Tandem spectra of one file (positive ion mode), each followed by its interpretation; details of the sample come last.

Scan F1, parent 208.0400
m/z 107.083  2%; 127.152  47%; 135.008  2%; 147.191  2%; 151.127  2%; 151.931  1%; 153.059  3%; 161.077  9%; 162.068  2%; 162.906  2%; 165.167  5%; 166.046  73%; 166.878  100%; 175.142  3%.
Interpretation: Reads as inorganic or metal-containing ion. A better scan would help confirm this. (p = 0.78). Eluted at 23.7 min.

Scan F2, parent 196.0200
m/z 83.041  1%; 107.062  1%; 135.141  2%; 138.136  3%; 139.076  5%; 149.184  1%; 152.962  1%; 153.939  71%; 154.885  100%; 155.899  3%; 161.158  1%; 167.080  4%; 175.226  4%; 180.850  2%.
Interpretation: Reads as inorganic or metal-containing ion. A better scan would help confirm this. (p = 0.65). Eluted at 23.7 min.

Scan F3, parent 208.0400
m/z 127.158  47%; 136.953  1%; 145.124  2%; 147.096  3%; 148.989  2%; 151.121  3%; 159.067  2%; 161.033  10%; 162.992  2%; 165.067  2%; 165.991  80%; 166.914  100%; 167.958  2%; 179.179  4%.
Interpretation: Reads as inorganic or metal-containing ion. A better scan would help confirm this. (p = 0.78). Eluted at 23.7 min.

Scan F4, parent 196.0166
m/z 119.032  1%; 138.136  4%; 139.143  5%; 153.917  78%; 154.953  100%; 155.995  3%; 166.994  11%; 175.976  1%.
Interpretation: Reads as inorganic or metal-containing ion. A better scan would help confirm this. (p = 0.78). Eluted at 23.7 min.

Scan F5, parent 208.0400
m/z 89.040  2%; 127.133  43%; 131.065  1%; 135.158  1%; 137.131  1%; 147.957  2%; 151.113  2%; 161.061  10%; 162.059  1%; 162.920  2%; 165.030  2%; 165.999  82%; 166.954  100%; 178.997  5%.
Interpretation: Reads as inorganic or metal-containing ion. A better scan would help confirm this. (p = 0.78). Eluted at 23.7 min.

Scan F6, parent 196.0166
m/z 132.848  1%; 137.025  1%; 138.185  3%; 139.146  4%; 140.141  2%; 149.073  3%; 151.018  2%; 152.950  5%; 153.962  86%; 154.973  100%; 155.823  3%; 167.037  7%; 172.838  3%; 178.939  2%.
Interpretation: Reads as inorganic or metal-containing ion. A better scan would help confirm this. (p = 0.58). Eluted at 23.8 min.

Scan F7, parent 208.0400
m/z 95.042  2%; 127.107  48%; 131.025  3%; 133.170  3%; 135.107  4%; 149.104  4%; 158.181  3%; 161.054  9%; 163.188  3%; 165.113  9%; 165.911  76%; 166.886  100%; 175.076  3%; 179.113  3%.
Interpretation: Reads as inorganic or metal-containing ion. A better scan would help confirm this. (p = 0.78). Eluted at 23.8 min.

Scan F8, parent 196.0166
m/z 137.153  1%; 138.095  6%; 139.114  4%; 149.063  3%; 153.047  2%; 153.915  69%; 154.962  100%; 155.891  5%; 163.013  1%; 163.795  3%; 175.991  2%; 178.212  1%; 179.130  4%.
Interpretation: Reads as inorganic or metal-containing ion. A better scan would help confirm this. (p = 0.54). Eluted at 23.8 min.

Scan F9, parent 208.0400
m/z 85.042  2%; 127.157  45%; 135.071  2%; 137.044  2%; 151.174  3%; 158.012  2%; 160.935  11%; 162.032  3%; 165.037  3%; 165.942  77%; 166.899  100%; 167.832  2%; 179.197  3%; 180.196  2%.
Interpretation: Reads as inorganic or metal-containing ion. A better scan would help confirm this. (p = 0.78). Eluted at 23.8 min.

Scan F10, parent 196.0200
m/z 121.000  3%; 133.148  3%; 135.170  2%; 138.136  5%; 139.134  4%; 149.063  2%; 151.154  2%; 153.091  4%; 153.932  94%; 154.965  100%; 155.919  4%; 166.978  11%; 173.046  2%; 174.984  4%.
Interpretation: Reads as inorganic or metal-containing ion. A better scan would help confirm this. (p = 0.55). Eluted at 23.8 min.

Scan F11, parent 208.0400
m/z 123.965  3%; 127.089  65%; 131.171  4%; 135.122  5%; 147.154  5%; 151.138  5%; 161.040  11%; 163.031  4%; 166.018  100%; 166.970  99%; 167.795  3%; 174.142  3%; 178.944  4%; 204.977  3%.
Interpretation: Reads as inorganic or metal-containing ion. A better scan would help confirm this. (p = 0.78). Eluted at 23.8 min.

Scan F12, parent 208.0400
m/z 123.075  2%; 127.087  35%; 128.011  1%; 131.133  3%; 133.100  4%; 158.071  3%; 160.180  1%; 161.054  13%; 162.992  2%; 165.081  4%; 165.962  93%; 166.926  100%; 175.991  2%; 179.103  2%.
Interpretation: Reads as inorganic or metal-containing ion. (p = 0.80). Eluted at 23.8 min.

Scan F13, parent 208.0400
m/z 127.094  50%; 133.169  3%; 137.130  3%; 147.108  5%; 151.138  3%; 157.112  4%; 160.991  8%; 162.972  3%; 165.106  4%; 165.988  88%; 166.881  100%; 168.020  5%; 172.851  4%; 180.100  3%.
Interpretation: Reads as inorganic or metal-containing ion. A better scan would help confirm this. (p = 0.78). Eluted at 23.8 min.

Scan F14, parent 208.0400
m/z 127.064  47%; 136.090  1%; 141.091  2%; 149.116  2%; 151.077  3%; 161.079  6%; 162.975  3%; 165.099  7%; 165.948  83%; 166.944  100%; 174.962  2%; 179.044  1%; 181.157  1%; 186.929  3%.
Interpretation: Reads as inorganic or metal-containing ion. A better scan would help confirm this. (p = 0.75). Eluted at 23.9 min.

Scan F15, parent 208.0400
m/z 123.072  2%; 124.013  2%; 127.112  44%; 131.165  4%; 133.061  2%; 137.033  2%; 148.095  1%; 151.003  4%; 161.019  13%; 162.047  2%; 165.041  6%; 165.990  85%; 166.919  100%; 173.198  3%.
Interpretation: Reads as inorganic or metal-containing ion. A better scan would help confirm this. (p = 0.78). Eluted at 23.9 min.

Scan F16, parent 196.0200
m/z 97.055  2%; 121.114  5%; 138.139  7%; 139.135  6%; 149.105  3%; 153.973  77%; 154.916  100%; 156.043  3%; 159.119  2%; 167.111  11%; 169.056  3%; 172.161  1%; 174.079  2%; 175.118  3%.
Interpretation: Reads as inorganic or metal-containing ion. A better scan would help confirm this. (p = 0.78). Eluted at 23.9 min.

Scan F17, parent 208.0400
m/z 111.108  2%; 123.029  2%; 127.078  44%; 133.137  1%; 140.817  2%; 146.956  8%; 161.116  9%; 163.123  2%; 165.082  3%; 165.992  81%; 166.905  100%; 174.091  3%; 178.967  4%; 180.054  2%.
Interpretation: Reads as inorganic or metal-containing ion. A better scan would help confirm this. (p = 0.78). Eluted at 23.9 min.

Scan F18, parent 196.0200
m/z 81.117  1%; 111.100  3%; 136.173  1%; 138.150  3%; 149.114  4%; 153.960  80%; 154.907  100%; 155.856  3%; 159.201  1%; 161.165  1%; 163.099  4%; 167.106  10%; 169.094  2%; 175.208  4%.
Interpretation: Reads as inorganic or metal-containing ion. A better scan would help confirm this. (p = 0.78). Eluted at 23.9 min.

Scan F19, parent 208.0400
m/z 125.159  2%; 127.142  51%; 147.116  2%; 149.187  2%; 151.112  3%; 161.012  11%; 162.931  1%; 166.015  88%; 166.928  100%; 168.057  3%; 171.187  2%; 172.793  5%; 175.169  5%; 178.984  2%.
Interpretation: Reads as inorganic or metal-containing ion. A better scan would help confirm this. (p = 0.78). Eluted at 23.9 min.

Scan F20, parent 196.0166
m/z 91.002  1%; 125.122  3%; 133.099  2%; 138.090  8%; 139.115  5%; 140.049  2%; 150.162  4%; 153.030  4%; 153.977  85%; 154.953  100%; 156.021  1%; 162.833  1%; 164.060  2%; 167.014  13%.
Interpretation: Reads as inorganic or metal-containing ion. (p = 0.80). Eluted at 23.9 min.

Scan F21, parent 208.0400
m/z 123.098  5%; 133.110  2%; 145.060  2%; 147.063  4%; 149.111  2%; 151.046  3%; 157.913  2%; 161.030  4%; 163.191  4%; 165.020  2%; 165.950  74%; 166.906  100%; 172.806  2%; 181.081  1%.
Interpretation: Reads as inorganic or metal-containing ion. A better scan would help confirm this. (p = 0.78). Eluted at 23.9 min.

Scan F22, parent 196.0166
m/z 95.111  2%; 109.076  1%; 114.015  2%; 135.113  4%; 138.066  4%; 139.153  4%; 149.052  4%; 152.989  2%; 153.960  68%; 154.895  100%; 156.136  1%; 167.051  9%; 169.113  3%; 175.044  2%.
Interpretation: Reads as inorganic or metal-containing ion. A better scan would help confirm this. (p = 0.66). Eluted at 24.0 min.

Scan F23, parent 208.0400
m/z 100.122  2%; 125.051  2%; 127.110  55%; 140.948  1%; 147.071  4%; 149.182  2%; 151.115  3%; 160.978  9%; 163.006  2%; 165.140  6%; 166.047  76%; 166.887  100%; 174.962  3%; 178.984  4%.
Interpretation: Reads as inorganic or metal-containing ion. A better scan would help confirm this. (p = 0.70). Eluted at 24.0 min.

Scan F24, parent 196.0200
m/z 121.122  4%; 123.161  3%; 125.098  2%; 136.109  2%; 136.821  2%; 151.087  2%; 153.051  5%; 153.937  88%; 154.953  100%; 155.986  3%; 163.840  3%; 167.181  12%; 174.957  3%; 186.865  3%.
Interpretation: Reads as inorganic or metal-containing ion. (p = 0.65). Eluted at 24.0 min.

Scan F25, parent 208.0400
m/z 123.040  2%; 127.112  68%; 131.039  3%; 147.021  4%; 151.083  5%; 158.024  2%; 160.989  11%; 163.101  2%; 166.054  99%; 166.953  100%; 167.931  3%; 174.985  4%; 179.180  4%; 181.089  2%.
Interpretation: Reads as inorganic or metal-containing ion. A better scan would help confirm this. (p = 0.78). Eluted at 24.0 min.

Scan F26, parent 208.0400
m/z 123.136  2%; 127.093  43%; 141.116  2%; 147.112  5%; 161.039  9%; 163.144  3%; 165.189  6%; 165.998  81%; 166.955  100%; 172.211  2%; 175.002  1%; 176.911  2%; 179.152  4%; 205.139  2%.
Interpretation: Reads as inorganic or metal-containing ion. A better scan would help confirm this. (p = 0.78). Eluted at 24.0 min.

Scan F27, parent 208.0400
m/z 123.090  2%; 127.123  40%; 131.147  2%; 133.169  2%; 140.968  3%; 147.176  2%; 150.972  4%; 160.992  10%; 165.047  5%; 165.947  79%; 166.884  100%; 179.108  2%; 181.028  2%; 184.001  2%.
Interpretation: Reads as inorganic or metal-containing ion. A better scan would help confirm this. (p = 0.75). Eluted at 24.0 min.

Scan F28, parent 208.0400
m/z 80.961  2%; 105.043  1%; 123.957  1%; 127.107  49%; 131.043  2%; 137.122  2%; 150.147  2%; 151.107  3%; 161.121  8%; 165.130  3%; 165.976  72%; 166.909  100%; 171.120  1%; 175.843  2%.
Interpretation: Reads as inorganic or metal-containing ion. (p = 0.80). Eluted at 24.1 min.

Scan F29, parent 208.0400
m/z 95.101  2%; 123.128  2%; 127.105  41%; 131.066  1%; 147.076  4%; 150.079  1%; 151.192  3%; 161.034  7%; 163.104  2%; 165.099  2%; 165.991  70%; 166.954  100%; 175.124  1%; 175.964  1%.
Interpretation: Reads as inorganic or metal-containing ion. A better scan would help confirm this. (p = 0.74). Eluted at 24.1 min.

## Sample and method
Sample origin: Thalassiosira pseudonana
Instrument: Thermo Scientific LTQ FT Ultra
Method: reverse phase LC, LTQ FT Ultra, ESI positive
Extract: 90:10 water:acetonitrile
Project: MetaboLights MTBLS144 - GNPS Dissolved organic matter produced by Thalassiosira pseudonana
